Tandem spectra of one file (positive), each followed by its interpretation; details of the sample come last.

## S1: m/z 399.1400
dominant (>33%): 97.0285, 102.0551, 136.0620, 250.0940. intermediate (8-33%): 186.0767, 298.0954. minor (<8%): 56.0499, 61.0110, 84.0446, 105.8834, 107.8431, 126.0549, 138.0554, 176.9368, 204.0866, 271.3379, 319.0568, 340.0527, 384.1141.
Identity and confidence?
Ranked ion formulas (unconfirmed): C18H19N6O5+ (score 0.19, explains 79%). Fragments with one fitting formula: 138.0554 C7H8NO2+, 136.0620 C5H6N5+, 126.0549 C6H8NO2+, 102.0551 C4H8NO2+, 97.0285 C5H5O2+, 84.0446 C4H6NO+, 56.0499 C3H6N+. Commonly read as 136.0620 (protonated adenine), though other structures fit. Observed at 19 s.

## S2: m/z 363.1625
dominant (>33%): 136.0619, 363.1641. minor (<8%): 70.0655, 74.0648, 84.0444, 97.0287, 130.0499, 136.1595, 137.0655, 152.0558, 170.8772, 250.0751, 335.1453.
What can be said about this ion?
Fragments with one fitting formula: 136.0619 C5H6N5+, 130.0499 C5H8NO3+, 97.0287 C5H5O2+, 84.0444 C4H6NO+, 70.0655 C4H8N+. Commonly read as 136.0619 (protonated adenine), though other structures fit. Observed at 24 s.

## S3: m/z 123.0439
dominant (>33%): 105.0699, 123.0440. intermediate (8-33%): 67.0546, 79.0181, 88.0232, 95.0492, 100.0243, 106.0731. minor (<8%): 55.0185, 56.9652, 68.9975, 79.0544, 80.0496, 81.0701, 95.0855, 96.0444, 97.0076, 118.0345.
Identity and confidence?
Best ion formula, uncertain: C7H7O2+. Observed at 43 s.

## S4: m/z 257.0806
dominant (>33%): 163.0392 [C9H7O3+ loss of C6H6O], 229.0860 [C14H13O3+ loss of CO], 257.0808 [C15H13O4+ precursor]. intermediate (8-33%): 140.0682, 230.0899. minor (<8%): 135.0440, 211.0744.
What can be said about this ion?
Ion C15H13O4+, likely [M+H]+ of C15H12O4; structure open. Observed at 193 s.

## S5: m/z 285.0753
dominant (>33%): 163.0391 [C9H7O3+ loss of C7H6O2], 229.0861 [C14H13O3+ loss of C2O2], 257.0808 [C15H13O4+ loss of CO], 285.0750 [C16H13O5+ precursor]. intermediate (8-33%): 133.0647 [C9H9O+ loss of C7H4O4], 147.0800, 173.0963, 230.0902. minor (<8%): 81.0702, 167.0338, 199.8384, 239.1066, 258.0836, 267.1722.
What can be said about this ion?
[M+H]+ of C16H12O5; best candidate, uncertain: Prunetin, COc1cc(O)c2c(=O)c(-c3ccc(O)cc3)coc2c1. Class: Isoflavonoids. Observed at 193 s.
Possible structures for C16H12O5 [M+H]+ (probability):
Prunetin, COc1cc(O)c2c(=O)c(-c3ccc(O)cc3)coc2c1 0.66
something else 0.34

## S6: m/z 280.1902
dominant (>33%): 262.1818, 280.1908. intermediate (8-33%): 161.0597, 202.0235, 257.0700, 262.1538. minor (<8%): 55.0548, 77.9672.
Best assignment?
Best ion formula, uncertain: C16H26NO3+. Observed at 207 s.

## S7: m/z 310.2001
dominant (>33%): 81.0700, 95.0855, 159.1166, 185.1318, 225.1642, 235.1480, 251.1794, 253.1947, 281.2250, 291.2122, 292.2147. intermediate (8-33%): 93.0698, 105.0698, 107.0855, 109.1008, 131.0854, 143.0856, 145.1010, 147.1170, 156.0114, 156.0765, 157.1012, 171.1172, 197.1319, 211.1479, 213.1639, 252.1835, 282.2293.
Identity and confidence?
Fragments with one fitting formula: 159.1166 C12H15+, 147.1170 C11H15+, 145.1010 C11H13+, 131.0854 C10H11+, 109.1008 C8H13+, 107.0855 C8H11+, 105.0698 C8H9+, 95.0855 C7H11+, 93.0698 C7H9+, 81.0700 C6H9+. Observed at 240 s.

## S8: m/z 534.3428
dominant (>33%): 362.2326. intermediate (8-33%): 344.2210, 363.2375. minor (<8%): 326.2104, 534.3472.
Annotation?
Ranked ion formulas (unconfirmed): C30H48NO7+ (score 0.30, explains 78%). Observed at 268 s.

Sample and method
Organism or sample type: Rattus norvegicus
Acquired on: Q Exactive
Preparation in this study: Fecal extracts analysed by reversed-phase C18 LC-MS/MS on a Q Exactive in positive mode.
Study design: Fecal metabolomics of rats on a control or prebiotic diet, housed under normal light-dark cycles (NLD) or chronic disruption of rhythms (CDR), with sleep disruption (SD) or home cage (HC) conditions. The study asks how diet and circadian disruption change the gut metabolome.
This injection: setting: normal light-dark cycle; treatment: control diet; material: feces
Data set: ONR Primary - Rat - fecal
